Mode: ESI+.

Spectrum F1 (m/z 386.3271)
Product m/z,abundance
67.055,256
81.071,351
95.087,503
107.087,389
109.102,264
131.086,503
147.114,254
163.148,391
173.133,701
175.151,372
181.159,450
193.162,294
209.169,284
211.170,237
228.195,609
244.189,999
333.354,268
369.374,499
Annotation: Fragments with one fitting formula: 173.133 C13H17+, 163.148 C12H19+, 131.086 C10H11+, 109.102 C8H13+, 107.087 C8H11+, 81.071 C6H9+, 67.055 C5H7+. Formula: undetermined. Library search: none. It comes off at 180 s.

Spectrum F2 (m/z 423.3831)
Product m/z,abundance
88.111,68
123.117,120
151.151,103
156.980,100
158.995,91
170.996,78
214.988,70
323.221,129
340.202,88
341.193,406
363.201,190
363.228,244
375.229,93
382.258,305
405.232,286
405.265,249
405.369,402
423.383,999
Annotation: Composition C27H51O3+; not identified further. Another ion of the same compound would help confirm this. It comes off at 181 s.

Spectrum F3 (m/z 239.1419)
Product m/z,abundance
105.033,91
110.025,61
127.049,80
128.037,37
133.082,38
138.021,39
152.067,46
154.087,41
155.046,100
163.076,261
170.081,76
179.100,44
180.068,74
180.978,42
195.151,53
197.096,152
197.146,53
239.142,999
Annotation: Neutral losses: C3H6 to 197.096, CO2 to 195.151, C3H9N to 180.068. Formula: undetermined. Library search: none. It comes off at 170 s.

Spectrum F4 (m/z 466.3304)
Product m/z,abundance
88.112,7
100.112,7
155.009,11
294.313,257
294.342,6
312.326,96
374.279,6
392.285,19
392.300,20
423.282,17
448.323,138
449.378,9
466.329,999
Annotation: Composition C23H49NO6P+; not identified further. This scan alone may not settle the call. It comes off at 173 s.

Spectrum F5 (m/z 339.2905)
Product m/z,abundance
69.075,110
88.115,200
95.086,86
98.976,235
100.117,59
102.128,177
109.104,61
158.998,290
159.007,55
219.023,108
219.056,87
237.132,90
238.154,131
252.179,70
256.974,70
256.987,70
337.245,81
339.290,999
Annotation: Best ion formula, uncertain: C21H39O3+. It comes off at 175 s.

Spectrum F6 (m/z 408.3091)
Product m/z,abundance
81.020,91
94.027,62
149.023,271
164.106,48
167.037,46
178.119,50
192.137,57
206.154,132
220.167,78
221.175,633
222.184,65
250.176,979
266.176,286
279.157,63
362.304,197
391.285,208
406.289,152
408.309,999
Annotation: Neutral losses: NH3 to 391.285, CH2O2 to 362.304. Formula: undetermined. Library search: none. It comes off at 177 s.

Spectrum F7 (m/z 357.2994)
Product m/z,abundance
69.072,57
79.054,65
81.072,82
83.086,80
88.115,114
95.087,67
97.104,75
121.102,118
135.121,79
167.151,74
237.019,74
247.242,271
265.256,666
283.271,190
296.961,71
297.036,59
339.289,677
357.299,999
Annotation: Best ion formula, uncertain: C21H41O4+. This scan alone may not settle the call. It comes off at 170 s.

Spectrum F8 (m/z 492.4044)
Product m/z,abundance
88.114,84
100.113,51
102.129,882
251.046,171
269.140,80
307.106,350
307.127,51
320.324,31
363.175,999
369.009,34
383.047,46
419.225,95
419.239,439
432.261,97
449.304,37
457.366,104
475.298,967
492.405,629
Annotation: Neutral losses: H2O + NH3 to 457.366. Fragments with one fitting formula: 102.129 C6H16N+, 100.113 C6H14N+. Formula: undetermined. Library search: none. It comes off at 176 s.

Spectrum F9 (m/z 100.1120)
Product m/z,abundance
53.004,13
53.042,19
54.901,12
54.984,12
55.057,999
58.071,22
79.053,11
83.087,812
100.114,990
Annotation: Best ion formula, uncertain: C6H14N+. This scan alone may not settle the call. It comes off at 172 s.

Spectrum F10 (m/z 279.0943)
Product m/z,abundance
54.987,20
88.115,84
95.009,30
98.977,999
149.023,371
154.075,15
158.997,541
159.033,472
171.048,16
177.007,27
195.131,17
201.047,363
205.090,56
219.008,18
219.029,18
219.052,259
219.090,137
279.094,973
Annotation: Composition C18H16OP+; not identified further. Much of the strong signal is not assigned to this ion. It comes off at 175 s.

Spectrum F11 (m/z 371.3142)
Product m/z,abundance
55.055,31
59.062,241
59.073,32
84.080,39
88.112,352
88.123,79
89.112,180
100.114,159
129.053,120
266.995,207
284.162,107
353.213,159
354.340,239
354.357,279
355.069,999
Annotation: Best ion formula, uncertain: C22H43O4+. This scan alone may not settle the call. Much of the strong signal is not assigned to this ion. It comes off at 177 s.

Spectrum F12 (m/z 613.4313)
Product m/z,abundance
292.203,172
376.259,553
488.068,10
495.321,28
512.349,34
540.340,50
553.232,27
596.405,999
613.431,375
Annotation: Neutral losses: NH3 to 596.405. Formula candidates: C33H58N4NaO5+ (score 0.36, explains 91%). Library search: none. It comes off at 168 s.

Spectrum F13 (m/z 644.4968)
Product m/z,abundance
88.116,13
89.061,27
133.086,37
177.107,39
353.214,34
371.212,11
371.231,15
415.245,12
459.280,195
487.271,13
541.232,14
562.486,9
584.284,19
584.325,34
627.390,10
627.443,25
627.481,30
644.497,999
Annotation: Best ion formula, uncertain: C32H70NO11+. (p = 0.52). It comes off at 176 s.
Possible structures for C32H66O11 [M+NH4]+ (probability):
- CCCCCCCCCCCCOCCOCCOCCOCCOCCOCCOCCOCCOCCOCCO, p=0.39
- other, p=0.61
Peak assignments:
- m/z 133.086 C6H13O3+
- m/z 459.280 C20H43O11+
- m/z 644.497 C32H70NO11+ precursor

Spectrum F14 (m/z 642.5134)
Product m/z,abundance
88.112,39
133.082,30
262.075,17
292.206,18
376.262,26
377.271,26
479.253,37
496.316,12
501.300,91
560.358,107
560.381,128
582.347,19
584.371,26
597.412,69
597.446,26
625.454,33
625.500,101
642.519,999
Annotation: Fragments with one fitting formula: 88.112 C5H14N+. Formula: undetermined. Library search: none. It comes off at 169 s.

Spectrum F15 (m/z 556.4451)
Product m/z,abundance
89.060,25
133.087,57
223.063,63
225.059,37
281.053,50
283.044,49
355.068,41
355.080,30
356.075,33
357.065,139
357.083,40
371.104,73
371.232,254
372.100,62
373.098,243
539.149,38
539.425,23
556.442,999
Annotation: Fragments with one fitting formula: 133.087 C6H13O3+, 89.060 C4H9O2+. Formula: undetermined. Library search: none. It comes off at 174 s.

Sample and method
Organism or sample type: Mus musculus
Enos background: +/+
Material: plasma
Genotype: db/m
Health: control
Title: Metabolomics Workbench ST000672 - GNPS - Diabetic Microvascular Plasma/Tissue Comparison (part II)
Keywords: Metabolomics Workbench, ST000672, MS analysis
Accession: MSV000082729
